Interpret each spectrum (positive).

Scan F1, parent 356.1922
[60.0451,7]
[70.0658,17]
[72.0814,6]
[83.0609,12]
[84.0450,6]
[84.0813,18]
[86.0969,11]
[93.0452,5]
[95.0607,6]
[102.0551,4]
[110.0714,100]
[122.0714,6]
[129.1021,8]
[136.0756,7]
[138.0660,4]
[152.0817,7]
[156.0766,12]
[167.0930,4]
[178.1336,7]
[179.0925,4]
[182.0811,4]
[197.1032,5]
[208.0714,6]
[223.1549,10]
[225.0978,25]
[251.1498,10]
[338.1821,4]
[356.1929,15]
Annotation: [M+H]+ of C15H25N5O5; a weak lead is CC(C)CC(NC(=O)C(Cc1cnc[nH]1)NC(=O)C(N)CO)C(=O)O or something close to it. Collision energy 27.5.
Annotated peaks: 356.1929 = precursor | 251.1498 = C12H19N4O2+ | 225.0978 = C9H13N4O3+ | 208.0714 = C9H10N3O3+ | 197.1032 = C8H13N4O2+ | 178.1336 = C10H16N3+ | 156.0766 = C6H10N3O2+ | 152.0817 = C7H10N3O+ | 138.0660 = C6H8N3O+ | 136.0756 = C8H10NO+ | 129.1021 = C6H13N2O+ | 122.0714 = C6H8N3+ | 110.0714 = C5H8N3+ | 102.0551 = C4H8NO2+ | 95.0607 = C5H7N2+ | 93.0452 = C5H5N2+ | 86.0969 = C5H12N+ | 84.0813 = C5H10N+ | 84.0450 = C4H6NO+ | 83.0609 = C4H7N2+ | 72.0814 = C4H10N+ | 70.0658 = C4H8N+ | 60.0451 = C2H6NO+
Chance of each structure for C15H25N5O5 [M+H]+: CCC(C)C(NC(=O)C(Cc1cnc[nH]1)NC(=O)C(N)CO)C(=O)O: 11% | CC(C)CC(NC(=O)C(Cc1cnc[nH]1)NC(=O)C(N)CO)C(=O)O: 4% | not listed: 85%

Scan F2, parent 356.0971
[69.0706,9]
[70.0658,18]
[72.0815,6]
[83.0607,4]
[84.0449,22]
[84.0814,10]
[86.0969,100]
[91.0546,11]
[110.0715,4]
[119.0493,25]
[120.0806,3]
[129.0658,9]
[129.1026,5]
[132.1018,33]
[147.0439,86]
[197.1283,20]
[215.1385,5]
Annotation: Small ions: 132.1018 C6H14NO2+, 129.1026 C6H13N2O+, 129.0658 C5H9N2O2+, 91.0546 C7H7+, 86.0969 C5H12N+, 84.0814 C5H10N+, 84.0449 C4H6NO+. No confident formula. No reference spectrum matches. Collision energy 27.5.

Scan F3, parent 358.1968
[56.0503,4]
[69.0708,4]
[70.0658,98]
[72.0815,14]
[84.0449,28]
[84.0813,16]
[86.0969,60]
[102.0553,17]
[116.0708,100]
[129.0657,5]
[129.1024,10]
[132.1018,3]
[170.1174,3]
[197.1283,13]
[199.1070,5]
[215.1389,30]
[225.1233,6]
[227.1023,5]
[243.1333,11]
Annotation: [M+H]+ of C16H27N3O6; a weak lead is Ile-Glu-Pro, CCC(C)C(N)C(=O)NC(CCC(=O)O)C(=O)N1CCCC1C(=O)O or something close to it. Class: Carboxylic acids and derivatives. Collision energy 27.5.
Annotated peaks: 243.1333 = C11H19N2O4+ | 227.1023 = C10H15N2O4+ | 225.1233 = C11H17N2O3+ | 215.1389 = C10H19N2O3+ | 199.1070 = C9H15N2O3+ | 197.1283 = C10H17N2O2+ | 129.1024 = C6H13N2O+ | 129.0657 = C5H9N2O2+ | 116.0708 = C5H10NO2+ | 102.0553 = C4H8NO2+ | 86.0969 = C5H12N+ | 84.0813 = C5H10N+ | 84.0449 = C4H6NO+ | 72.0815 = C4H10N+ | 70.0658 = C4H8N+
Chance of each structure for C16H27N3O6 [M+H]+: Glu-Leu-Pro, CC(C)CC(NC(=O)C(N)CCC(=O)O)C(=O)N1CCCC1C(=O)O: 9% | Ile-Glu-Pro, CCC(C)C(N)C(=O)NC(CCC(=O)O)C(=O)N1CCCC1C(=O)O: 5% | Leu-Glu-Pro, CC(C)CC(N)C(=O)NC(CCC(=O)O)C(=O)N1CCCC1C(=O)O: 4% | Glu-Ile-Pro, CCC(C)C(NC(=O)C(N)CCC(=O)O)C(=O)N1CCCC1C(=O)O: 3% | not listed: 79%

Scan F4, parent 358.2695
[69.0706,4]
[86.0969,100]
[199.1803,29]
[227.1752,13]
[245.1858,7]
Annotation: Likely formula C18H35N3O4 ([M+H]+, ion C18H36N3O4+). Collision energy 27.5.
Annotated peaks: 245.1858 = C12H25N2O3+ | 227.1752 = C12H23N2O2+ | 199.1803 = C11H23N2O+ | 86.0969 = C5H12N+ | 69.0706 = C5H9+
Chance of each structure for C18H35N3O4 [M+H]+: Leu-leu-leu, CC(C)CC(N)C(=O)NC(CC(C)C)C(=O)NC(CC(C)C)C(=O)O: 15% | Ile-Ile-Ile, CCC(C)C(N)C(=O)NC(C(=O)NC(C(=O)O)C(C)CC)C(C)CC: 4% | not listed: 81%

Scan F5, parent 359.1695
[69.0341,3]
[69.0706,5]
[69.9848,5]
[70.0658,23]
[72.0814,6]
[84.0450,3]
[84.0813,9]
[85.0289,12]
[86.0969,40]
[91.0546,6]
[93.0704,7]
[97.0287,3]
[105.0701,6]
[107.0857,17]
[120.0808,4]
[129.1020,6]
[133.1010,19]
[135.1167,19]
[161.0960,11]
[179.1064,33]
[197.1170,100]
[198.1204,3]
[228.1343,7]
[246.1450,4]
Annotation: Precursor loses C6H10O5 to 197.1170, C6H12O6 to 179.1064. Small ions: 135.1167 C10H15+, 133.1010 C10H13+, 129.1020 C6H13N2O+, 107.0857 C8H11+, 105.0701 C8H9+, 93.0704 C7H9+, 91.0546 C7H7+, 86.0969 C5H12N+, 85.0289 C4H5O2+, 84.0813 C5H10N+, 72.0814 C4H10N+. No confident formula. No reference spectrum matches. Collision energy 27.5.

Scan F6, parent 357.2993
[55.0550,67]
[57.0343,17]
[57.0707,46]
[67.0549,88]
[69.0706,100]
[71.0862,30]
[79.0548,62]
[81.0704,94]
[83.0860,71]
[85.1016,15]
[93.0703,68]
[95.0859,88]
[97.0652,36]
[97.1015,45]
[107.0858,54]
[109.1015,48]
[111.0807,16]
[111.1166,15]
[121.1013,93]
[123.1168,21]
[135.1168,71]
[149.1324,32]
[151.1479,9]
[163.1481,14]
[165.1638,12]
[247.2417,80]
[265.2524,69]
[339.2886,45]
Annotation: Tentatively the lipid MG 18:1 (C21H40O4, [M+H]+). Collision energy 27.5.
Annotated peaks: 339.2886 = C21H39O3+ loss of H2O | 265.2524 = C18H33O+ loss of C3H8O3 | 247.2417 = C18H31+ | 165.1638 = C12H21+ | 163.1481 = C12H19+ | 151.1479 = C11H19+ | 149.1324 = C11H17+ | 135.1168 = C10H15+ | 123.1168 = C9H15+ | 121.1013 = C9H13+ | 111.1166 = C8H15+ | 111.0807 = C7H11O+ | 109.1015 = C8H13+ | 107.0858 = C8H11+ | 97.1015 = C7H13+ | 97.0652 = C6H9O+ | 95.0859 = C7H11+ | 93.0703 = C7H9+ | 85.1016 = C6H13+ | 83.0860 = C6H11+ | 81.0704 = C6H9+ | 79.0548 = C6H7+ | 71.0862 = C5H11+ | 69.0706 = C5H9+ | 67.0549 = C5H7+ | 57.0707 = C4H9+ | 57.0343 = C3H5O+ | 55.0550 = C4H7+

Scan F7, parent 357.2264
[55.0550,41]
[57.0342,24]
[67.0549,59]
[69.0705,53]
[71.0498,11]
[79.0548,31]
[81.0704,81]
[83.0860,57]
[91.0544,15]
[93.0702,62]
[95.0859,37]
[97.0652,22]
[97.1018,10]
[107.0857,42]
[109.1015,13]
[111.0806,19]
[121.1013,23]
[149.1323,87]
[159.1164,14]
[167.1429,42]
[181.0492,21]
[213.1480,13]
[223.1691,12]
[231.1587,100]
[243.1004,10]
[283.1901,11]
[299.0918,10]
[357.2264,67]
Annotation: Ion formula probably C19H33O6+. Collision energy 27.5.
Annotated peaks: 357.2264 = precursor | 283.1901 = C16H27O4+ loss of C3H6O2 | 231.1587 = C12H23O4+ | 223.1691 = C14H23O2+ | 213.1480 = C12H21O3+ | 181.0492 = C9H9O4+ | 167.1429 = C11H19O+ | 159.1164 = C12H15+ | 149.1323 = C11H17+ | 121.1013 = C9H13+ | 111.0806 = C7H11O+ | 109.1015 = C8H13+ | 107.0857 = C8H11+ | 97.1018 = C7H13+ | 97.0652 = C6H9O+ | 95.0859 = C7H11+ | 93.0702 = C7H9+ | 91.0544 = C7H7+ | 83.0860 = C6H11+ | 81.0704 = C6H9+ | 79.0548 = C6H7+ | 71.0498 = C4H7O+ | 69.0705 = C5H9+ | 67.0549 = C5H7+ | 57.0342 = C3H5O+ | 55.0550 = C4H7+

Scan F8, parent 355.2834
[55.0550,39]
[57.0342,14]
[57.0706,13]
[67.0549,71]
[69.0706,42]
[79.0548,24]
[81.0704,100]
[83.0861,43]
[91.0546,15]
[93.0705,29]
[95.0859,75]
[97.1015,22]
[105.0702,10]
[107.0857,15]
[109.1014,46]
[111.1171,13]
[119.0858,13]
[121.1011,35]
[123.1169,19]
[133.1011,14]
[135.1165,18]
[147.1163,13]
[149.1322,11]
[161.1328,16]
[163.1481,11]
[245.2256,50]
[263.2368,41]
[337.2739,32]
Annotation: Likely formula C21H38O4 ([M+H]+, ion C21H39O4+). Collision energy 27.5.
Annotated peaks: 337.2739 = C21H37O3+ loss of H2O | 263.2368 = C18H31O+ loss of C3H8O3 | 163.1481 = C12H19+ | 161.1328 = C12H17+ | 149.1322 = C11H17+ | 147.1163 = C11H15+ | 135.1165 = C10H15+ | 133.1011 = C10H13+ | 123.1169 = C9H15+ | 121.1011 = C9H13+ | 119.0858 = C9H11+ | 111.1171 = C8H15+ | 109.1014 = C8H13+ | 107.0857 = C8H11+ | 105.0702 = C8H9+ | 97.1015 = C7H13+ | 95.0859 = C7H11+ | 93.0705 = C7H9+ | 91.0546 = C7H7+ | 83.0861 = C6H11+ | 81.0704 = C6H9+ | 79.0548 = C6H7+ | 69.0706 = C5H9+ | 67.0549 = C5H7+ | 57.0706 = C4H9+ | 57.0342 = C3H5O+ | 55.0550 = C4H7+

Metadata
Study organism: Polygonatum cyrtonema
MS platform: Q Exactive
Study: Reference metabolome of Polygonatum cyrtonema, several tissues, redundant spectra removed
